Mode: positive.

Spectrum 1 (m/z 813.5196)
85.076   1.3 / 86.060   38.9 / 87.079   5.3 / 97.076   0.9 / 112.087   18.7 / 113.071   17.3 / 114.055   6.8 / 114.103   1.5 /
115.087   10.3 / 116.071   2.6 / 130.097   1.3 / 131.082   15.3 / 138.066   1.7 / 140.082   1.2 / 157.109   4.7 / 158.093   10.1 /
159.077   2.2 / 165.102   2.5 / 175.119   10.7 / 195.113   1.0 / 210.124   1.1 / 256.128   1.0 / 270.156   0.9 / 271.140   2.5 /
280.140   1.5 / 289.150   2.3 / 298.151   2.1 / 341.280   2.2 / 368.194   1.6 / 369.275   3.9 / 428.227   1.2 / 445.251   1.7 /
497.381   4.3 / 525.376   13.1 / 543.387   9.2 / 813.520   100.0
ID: Tentative composition C37H69N10O10+. Confidence 0.51. It comes off at 259 s.

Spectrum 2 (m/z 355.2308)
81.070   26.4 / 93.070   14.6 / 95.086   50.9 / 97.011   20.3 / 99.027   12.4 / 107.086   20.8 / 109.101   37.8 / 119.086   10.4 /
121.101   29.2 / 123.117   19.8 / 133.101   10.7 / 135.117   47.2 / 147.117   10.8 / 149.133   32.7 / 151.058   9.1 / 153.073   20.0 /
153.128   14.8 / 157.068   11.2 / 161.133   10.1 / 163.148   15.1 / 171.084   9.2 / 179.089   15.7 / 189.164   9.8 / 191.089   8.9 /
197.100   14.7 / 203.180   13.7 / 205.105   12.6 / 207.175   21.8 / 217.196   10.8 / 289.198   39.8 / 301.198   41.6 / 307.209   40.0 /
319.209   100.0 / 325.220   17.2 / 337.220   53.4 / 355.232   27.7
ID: Mass differences fit H2O to 337.220, CH2O to 325.220, 2 H2O to 319.209, 3 H2O to 301.198. Tentative composition C20H35O3S+. Confidence 0.60. It comes off at 258 s.

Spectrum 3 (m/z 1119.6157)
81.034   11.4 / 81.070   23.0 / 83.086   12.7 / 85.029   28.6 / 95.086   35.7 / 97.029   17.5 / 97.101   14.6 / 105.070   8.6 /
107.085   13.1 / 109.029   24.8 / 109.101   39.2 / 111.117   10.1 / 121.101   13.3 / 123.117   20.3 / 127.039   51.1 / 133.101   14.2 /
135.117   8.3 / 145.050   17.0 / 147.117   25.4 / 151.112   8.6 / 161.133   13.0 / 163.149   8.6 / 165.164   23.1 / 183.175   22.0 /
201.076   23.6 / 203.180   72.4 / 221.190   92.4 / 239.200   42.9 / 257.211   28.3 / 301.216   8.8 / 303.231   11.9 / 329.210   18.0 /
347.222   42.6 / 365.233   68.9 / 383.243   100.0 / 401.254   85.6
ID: Low-mass fragments fit 165.164 C12H21+, 147.117 C11H15+, 127.039 C6H7O3+, 109.101 C8H13+, 109.029 C6H5O2+, 95.086 C7H11+, 85.029 C4H5O2+, 81.070 C6H9+. No confident formula. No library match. It comes off at 247 s.

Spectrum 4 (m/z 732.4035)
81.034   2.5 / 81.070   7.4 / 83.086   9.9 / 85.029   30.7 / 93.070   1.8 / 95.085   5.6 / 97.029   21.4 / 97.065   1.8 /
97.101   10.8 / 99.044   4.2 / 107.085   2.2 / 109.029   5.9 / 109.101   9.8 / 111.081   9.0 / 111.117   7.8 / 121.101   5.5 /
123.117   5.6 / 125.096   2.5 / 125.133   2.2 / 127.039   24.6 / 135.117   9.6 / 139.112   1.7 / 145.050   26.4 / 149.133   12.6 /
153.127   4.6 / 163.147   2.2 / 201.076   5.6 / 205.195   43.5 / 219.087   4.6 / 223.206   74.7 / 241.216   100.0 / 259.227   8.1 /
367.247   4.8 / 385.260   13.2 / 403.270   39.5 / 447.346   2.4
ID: Low-mass fragments fit 149.133 C11H17+, 135.117 C10H15+, 111.081 C7H11O+, 109.101 C8H13+, 97.101 C7H13+, 97.029 C5H5O2+, 85.029 C4H5O2+, 83.086 C6H11+. Ranked ion formulas (unconfirmed): C32H62NO17+ 0.60. If right, neutral C32H58O17, [M+NH4]+. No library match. It comes off at 253 s.

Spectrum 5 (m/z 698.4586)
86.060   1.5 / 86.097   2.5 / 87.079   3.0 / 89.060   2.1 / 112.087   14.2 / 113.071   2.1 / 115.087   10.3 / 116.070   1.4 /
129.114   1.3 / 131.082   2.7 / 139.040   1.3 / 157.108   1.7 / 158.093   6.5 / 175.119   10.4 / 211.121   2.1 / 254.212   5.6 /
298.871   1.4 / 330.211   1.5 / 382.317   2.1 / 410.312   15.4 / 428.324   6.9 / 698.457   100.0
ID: Low-mass fragments fit 157.108 C6H13N4O+, 131.082 C5H11N2O2+, 115.087 C5H11N2O+, 113.071 C5H9N2O+, 112.087 C5H10N3+, 89.060 C4H9O2+, 86.097 C5H12N+, 86.060 C4H8NO+. No confident formula. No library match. It comes off at 239 s.

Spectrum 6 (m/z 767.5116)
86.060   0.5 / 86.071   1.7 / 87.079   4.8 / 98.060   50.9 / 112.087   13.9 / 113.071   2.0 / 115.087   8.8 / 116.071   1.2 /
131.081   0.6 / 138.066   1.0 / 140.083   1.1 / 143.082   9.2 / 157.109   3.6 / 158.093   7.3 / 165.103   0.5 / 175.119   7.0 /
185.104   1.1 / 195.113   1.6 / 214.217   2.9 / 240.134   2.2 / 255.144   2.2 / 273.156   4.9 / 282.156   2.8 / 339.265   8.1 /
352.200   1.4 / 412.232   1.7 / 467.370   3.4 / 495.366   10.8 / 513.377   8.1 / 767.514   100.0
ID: Low-mass fragments fit 143.082 C6H11N2O2+, 115.087 C5H11N2O+. No confident formula. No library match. It comes off at 242 s.

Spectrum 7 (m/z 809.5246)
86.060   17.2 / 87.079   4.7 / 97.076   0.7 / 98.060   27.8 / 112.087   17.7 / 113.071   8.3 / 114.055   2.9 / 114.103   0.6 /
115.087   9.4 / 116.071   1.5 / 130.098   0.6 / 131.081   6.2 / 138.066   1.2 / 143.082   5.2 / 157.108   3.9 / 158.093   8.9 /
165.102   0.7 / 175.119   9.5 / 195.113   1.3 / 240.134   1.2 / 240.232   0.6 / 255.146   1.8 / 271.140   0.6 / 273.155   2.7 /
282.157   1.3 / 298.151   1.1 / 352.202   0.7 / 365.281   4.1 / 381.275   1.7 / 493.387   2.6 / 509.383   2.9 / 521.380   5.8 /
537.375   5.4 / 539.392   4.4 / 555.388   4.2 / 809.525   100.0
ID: Low-mass fragments fit 143.082 C6H11N2O2+, 131.081 C5H11N2O2+, 116.071 C5H10NO2+, 115.087 C5H11N2O+, 114.055 C5H8NO2+, 113.071 C5H9N2O+, 112.087 C5H10N3+, 86.060 C4H8NO+. No confident formula. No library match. It comes off at 255 s.

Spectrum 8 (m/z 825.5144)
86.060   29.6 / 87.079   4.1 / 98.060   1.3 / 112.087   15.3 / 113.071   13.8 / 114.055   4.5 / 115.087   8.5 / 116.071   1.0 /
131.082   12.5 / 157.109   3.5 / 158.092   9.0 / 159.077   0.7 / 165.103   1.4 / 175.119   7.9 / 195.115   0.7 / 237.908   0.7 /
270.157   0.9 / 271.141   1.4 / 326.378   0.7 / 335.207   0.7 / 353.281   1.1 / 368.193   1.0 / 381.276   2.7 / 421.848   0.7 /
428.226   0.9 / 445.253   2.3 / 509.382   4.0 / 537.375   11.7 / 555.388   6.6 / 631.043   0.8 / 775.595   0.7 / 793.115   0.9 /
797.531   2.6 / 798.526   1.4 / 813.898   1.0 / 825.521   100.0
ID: Low-mass fragments fit 158.092 C6H12N3O2+, 131.082 C5H11N2O2+, 115.087 C5H11N2O+, 114.055 C5H8NO2+, 113.071 C5H9N2O+, 86.060 C4H8NO+. No confident formula. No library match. It comes off at 257 s.

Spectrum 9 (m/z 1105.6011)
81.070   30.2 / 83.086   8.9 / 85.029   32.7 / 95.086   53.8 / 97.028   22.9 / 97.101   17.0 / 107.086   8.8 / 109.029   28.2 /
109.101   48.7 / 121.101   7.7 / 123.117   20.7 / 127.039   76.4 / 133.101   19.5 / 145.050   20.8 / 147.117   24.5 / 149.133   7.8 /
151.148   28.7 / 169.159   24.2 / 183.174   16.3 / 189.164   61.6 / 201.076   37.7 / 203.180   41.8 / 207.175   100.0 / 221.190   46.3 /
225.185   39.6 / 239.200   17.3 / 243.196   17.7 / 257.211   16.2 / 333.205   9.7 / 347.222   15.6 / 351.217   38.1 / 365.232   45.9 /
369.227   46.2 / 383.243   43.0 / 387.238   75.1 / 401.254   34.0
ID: Low-mass fragments fit 169.159 C11H21O+, 151.148 C11H19+, 147.117 C11H15+, 127.039 C6H7O3+, 109.101 C8H13+, 95.086 C7H11+, 85.029 C4H5O2+, 81.070 C6H9+. No confident formula. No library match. It comes off at 239 s.

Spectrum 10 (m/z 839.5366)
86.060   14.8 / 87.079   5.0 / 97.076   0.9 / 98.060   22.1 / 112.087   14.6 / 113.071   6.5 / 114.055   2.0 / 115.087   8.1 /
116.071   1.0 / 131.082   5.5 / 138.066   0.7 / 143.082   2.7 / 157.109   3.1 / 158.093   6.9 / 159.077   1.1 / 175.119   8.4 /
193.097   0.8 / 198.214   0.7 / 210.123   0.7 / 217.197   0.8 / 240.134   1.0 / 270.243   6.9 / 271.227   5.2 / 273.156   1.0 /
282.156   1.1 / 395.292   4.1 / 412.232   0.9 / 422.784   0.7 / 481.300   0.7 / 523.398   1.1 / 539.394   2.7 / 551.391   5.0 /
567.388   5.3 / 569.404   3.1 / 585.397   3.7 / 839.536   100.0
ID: Low-mass fragments fit 143.082 C6H11N2O2+, 131.082 C5H11N2O2+, 115.087 C5H11N2O+, 114.055 C5H8NO2+, 113.071 C5H9N2O+, 112.087 C5H10N3+, 86.060 C4H8NO+. No confident formula. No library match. It comes off at 223 s.

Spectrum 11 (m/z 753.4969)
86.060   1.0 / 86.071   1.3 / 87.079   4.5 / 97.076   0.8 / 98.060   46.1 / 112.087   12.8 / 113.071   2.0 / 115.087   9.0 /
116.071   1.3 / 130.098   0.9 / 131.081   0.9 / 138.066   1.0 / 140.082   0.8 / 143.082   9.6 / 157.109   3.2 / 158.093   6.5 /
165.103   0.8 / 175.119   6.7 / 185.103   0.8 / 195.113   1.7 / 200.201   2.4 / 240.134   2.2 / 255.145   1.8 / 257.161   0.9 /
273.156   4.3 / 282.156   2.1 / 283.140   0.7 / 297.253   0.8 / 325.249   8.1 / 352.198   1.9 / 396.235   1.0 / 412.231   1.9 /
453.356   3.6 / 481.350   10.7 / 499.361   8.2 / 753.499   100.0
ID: Low-mass fragments fit 143.082 C6H11N2O2+, 115.087 C5H11N2O+, 98.060 C5H8NO+. No confident formula. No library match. It comes off at 227 s.

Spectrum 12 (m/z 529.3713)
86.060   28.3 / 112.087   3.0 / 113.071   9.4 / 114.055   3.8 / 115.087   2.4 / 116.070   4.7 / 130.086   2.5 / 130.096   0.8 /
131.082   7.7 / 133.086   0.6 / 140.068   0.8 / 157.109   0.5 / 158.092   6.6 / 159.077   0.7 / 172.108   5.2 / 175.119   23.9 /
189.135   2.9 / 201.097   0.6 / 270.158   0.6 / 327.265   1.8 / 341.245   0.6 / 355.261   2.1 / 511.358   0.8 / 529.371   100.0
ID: C25H49N6O6+; most likely C25H48N6O6 as [M+H]+. No structure assigned. Confidence 0.81. It comes off at 254 s.

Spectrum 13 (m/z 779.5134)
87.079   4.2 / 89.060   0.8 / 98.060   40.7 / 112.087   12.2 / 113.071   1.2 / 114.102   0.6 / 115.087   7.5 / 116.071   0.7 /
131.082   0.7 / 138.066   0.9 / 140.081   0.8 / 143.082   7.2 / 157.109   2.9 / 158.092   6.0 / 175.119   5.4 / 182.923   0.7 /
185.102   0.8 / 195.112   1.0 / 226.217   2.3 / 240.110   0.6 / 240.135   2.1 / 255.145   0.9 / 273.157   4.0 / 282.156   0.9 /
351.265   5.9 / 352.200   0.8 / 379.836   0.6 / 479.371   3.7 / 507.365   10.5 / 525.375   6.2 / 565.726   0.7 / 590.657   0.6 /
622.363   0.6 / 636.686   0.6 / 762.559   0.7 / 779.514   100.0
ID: Low-mass fragments fit 158.092 C6H12N3O2+, 143.082 C6H11N2O2+, 115.087 C5H11N2O+, 112.087 C5H10N3+, 98.060 C5H8NO+. No confident formula. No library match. It comes off at 242 s.

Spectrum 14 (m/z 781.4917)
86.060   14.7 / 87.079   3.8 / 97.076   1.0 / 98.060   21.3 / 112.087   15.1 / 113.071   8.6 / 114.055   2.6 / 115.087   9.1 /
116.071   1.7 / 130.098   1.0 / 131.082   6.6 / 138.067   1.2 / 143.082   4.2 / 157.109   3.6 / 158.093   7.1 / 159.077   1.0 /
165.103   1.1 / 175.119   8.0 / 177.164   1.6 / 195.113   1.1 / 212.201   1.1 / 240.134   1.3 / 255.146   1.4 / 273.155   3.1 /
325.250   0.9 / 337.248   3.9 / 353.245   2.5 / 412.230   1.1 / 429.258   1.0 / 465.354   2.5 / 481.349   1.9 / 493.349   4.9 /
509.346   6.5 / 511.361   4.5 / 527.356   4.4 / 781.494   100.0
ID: Tentative composition C36H65N10O9+. This ion alone may not settle the call. Confidence 0.58. It comes off at 229 s.

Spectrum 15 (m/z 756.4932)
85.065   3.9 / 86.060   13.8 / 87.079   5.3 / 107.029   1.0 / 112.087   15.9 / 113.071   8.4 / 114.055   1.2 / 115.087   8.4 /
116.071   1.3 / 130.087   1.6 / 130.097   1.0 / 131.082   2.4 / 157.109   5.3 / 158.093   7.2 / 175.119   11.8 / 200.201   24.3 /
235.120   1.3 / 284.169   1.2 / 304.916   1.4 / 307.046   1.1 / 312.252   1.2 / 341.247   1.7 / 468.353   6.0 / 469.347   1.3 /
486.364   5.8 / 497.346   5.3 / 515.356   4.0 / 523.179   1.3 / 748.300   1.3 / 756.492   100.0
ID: Low-mass fragments fit 131.082 C5H11N2O2+, 130.087 C6H12NO2+, 116.071 C5H10NO2+, 115.087 C5H11N2O+, 113.071 C5H9N2O+, 86.060 C4H8NO+. No confident formula. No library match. It comes off at 234 s.

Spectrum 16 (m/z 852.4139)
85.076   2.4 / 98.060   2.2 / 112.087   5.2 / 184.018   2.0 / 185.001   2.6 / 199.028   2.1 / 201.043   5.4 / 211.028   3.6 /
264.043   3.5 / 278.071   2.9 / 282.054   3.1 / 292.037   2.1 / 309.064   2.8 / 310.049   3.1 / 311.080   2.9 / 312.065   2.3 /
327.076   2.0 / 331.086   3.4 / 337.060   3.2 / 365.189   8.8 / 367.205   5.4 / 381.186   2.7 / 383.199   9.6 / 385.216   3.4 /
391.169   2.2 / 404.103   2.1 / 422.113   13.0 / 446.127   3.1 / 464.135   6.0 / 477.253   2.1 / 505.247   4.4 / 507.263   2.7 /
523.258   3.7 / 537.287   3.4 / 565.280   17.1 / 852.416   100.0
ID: Low-mass fragments fit 98.060 C5H8NO+, 85.076 C4H9N2+. No confident formula. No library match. It comes off at 241 s.

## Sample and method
Source: Amycolatopsis
Instrument: Q-Exactive
Study design: Non-targeted MS/MS profiling of extracts from Amycolatopsis cell cultures, with blank runs included.
Preparation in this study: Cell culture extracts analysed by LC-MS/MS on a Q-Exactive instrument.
Material: cell culture extract
Method: Q-Exactive LC-MS/MS
Dataset: Amycolatopsis Extracts
Tags: Amycolatopsis, LC-MS/MS, extracts
